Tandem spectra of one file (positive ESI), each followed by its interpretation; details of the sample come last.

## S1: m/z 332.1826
72.0801 (23, C4H10N+), 86.0964 (12, C5H12N+), 102.0539 (26), 127.0876 (17, C6H11N2O+), 132.1018 (8, C6H14NO2+), 142.0858 (66, C7H12NO2+), 149.0616 (9), 169.0985 (14), 170.0798 (11), 173.0918 (10, C7H13N2O3+), 187.1073 (100, C8H15N2O3+), 188.1125 (11), 197.1312 (14), 215.1057 (10, C12H13N3O+•)
Which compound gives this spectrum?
[M+H]+ of C14H25N3O6; a weak lead is Asp-Val-Val, CC(C)C(NC(=O)C(NC(=O)C(N)CC(=O)O)C(C)C)C(=O)O or something close to it. Retention time: 1.0 min.
Structure candidates for C14H25N3O6 [M+H]+, most likely first: Asp-Val-Val, CC(C)C(NC(=O)C(NC(=O)C(N)CC(=O)O)C(C)C)C(=O)O (0.60) | Val-Asp-Val, CC(C)C(N)C(=O)NC(CC(=O)O)C(=O)NC(C(=O)O)C(C)C (0.03) | other (0.37)

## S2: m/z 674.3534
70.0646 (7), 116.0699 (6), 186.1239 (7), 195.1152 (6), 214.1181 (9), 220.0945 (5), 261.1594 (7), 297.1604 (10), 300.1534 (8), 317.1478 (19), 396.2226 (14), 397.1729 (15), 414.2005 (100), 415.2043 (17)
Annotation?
Small ions: 116.0699 C5H10NO2+, 70.0646 C4H8N+. No formula scored well. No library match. Retention time: 2.9 min.

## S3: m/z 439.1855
120.0805 (100, C8H10N+), 126.0550 (17, C6H8NO2+), 136.0759 (47, C8H10NO+), 171.0770 (12, C7H11N2O3+), 181.0594 (12), 195.0781 (15, C12H9N3+•), 199.0708 (13, C8H11N2O4+), 207.1135 (19, C11H15N2O2+), 217.0824 (15, C8H13N2O5+), 223.0719 (18, C10H11N2O4+), 223.1086 (60, C11H15N2O3+), 242.0983 (17, C6H16N3O7+), 324.1509 (12), 437.2025 (13)
Annotation?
Ion formula probably C19H27N4O8+. Retention time: 1.2 min.
Structure candidates for C19H26N4O8 [M+H]+, most likely first: NC(CCC(=O)O)C(=O)NC(CO)C(=O)NC(Cc1ccccc1)C(=O)NCC(=O)O (in silico) (0.17) | other (0.83)

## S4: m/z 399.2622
70.0645 (7, C4H8N+), 86.0961 (15, C5H12N+), 120.0825 (18), 125.0702 (31, C6H9N2O+), 126.0691 (7), 136.0777 (9), 143.1200 (15), 153.0657 (16, C7H9N2O2+), 156.0742 (7), 173.1272 (9), 195.0779 (100, C9H11N2O3+), 196.0776 (8), 229.1569 (13), 384.1171 (7)
What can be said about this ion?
Ion formula probably C19H35N4O5+. This spectrum alone may not be enough to confirm it. Retention time: 3.3 min.

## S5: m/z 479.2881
72.0788 (16), 86.0960 (40, C5H12N+), 120.0815 (100, C8H10N+), 129.1037 (11), 160.0439 (18), 171.0778 (31), 201.1235 (24, C9H17N2O3+), 219.0803 (46, C16H11O+), 219.1397 (15), 233.1662 (94, C14H21N2O+), 234.1657 (16), 247.0748 (17, C17H11O2+), 261.1610 (36, C15H21N2O2+), 305.1777 (10, C21H23NO+•)
Which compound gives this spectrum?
Likely formula C24H38N4O6 ([M+H]+, ion C24H39N4O6+). Retention time: 3.2 min.

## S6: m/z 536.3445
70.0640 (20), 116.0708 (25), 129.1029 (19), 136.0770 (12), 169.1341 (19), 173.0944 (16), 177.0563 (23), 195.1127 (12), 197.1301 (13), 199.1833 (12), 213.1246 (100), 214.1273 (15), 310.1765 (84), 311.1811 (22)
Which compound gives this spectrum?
Small ions: 169.1341 C9H17N2O+, 129.1029 C6H13N2O+, 116.0708 C5H10NO2+. No formula scored well. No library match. Retention time: 3.1 min.

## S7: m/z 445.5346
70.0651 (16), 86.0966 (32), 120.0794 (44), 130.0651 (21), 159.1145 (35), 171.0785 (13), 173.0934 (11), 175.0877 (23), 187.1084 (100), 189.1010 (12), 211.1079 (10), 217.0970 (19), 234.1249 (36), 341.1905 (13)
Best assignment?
Small ions: 130.0651 C9H8N+, 86.0966 C5H12N+, 70.0651 C4H8N+. No formula scored well. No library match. Retention time: 2.6 min.

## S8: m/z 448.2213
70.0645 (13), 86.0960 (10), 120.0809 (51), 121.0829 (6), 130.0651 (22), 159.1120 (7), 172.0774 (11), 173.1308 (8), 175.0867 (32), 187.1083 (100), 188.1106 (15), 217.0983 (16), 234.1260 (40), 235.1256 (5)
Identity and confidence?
Small ions: 130.0651 C9H8N+, 120.0809 C8H10N+, 86.0960 C5H12N+, 70.0645 C4H8N+. No formula scored well. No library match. Retention time: 2.5 min.

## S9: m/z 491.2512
86.0957 (13, C5H12N+), 116.0699 (15, C5H10NO2+), 120.0812 (21, C8H10N+), 175.0860 (5, C10H11N2O+), 190.0870 (6, C11H12NO2+), 201.1236 (23, C9H17N2O3+), 229.1553 (5, C11H21N2O3+), 235.1087 (100, C12H15N2O3+), 236.1117 (8), 255.1146 (8, C15H15N2O2+), 263.1041 (20, C13H15N2O4+), 265.1534 (6, C14H21N2O3+), 283.1105 (5, C21H15O+), 285.0773 (9, C16H13O5+)
What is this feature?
Ion formula probably C24H35N4O7+. Retention time: 3.5 min.

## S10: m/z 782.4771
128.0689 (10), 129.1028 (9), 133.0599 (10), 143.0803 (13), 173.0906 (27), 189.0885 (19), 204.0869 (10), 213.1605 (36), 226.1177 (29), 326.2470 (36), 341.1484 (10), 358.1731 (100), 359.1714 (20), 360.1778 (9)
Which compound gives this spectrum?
Small ions: 129.1028 C6H13N2O+. No formula scored well. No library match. Retention time: 3.2 min.

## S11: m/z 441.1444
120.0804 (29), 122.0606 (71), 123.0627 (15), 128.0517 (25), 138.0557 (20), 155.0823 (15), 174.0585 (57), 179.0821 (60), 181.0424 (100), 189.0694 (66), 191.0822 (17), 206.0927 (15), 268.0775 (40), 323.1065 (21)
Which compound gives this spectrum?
Small ions: 138.0557 C7H8NO2+, 122.0606 C7H8NO+, 120.0804 C8H10N+. No formula scored well. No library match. Retention time: 0.5 min.

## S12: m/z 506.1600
120.0811 (7, C8H10N+), 149.0712 (25, C8H9N2O+), 150.0919 (15, C9H12NO+), 151.0992 (4), 159.0920 (4), 182.0646 (45, C9H12NOS+), 183.0670 (6), 296.1407 (3), 297.1486 (13), 330.1290 (100), 331.1328 (20), 332.1263 (4), 506.1596 (7, C23H28N3O8S+ precursor)
Best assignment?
Likely formula C23H27N3O8S ([M+H]+, ion C23H28N3O8S+). Likely class: Benzimidazoles. Retention time: 3.0 min.

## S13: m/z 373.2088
70.0641 (24), 86.0966 (25, C5H12N+), 143.1179 (8, C7H15N2O+), 159.0737 (7), 159.1086 (6), 169.1342 (13, C9H17N2O+), 181.0599 (7, C8H9N2O3+), 187.0718 (7, C7H11N2O4+), 187.1117 (9, C13H15O+), 199.1074 (9, C9H15N2O3+), 201.1212 (11), 215.1396 (100, C10H19N2O3+), 216.1415 (11), 217.1196 (10, C9H17N2O4+)
What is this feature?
Ion formula probably C16H29N4O6+. Retention time: 0.7 min.

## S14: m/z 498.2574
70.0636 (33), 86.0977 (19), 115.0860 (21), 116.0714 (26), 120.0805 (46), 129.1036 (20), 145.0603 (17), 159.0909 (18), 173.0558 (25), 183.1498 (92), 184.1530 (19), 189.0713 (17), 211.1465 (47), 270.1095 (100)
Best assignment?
Small ions: 145.0603 C5H9N2O3+, 120.0805 C8H10N+, 116.0714 C5H10NO2+, 115.0860 C5H11N2O+. No formula scored well. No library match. Retention time: 2.8 min.

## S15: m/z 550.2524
86.0947 (11), 110.0716 (9, C5H8N3+), 120.0827 (9), 129.1026 (10, C6H13N2O+), 136.0766 (17, C8H10NO+), 223.1102 (11, C14H13N3+•), 229.1188 (9, C10H17N2O4+), 230.1149 (12), 231.1116 (9), 255.0668 (100), 256.0711 (19), 327.0244 (9), 345.0336 (12), 363.0433 (18, C13H9N5O8+•)
Identity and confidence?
Likely formula C25H35N5O9 ([M+H]+, ion C25H36N5O9+). A better scan would help confirm this. Retention time: 3.0 min.
Structure candidates for C25H35N5O9 [M+H]+, most likely first: CC(C)CC(NC(=O)C1CCC(=O)N1)C(=O)NC(CO)C(=O)NC(Cc1ccc(O)cc1)C(=O)NCC(=O)O (in silico) (0.11) | CCC(C)C(NC(=O)C1CCC(=O)N1)C(=O)NC(CO)C(=O)NC(Cc1ccc(O)cc1)C(=O)NCC(=O)O (in silico) (0.04) | other (0.85)

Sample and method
Source: Acinonyx jubatus
Acquired on: maXis
Project: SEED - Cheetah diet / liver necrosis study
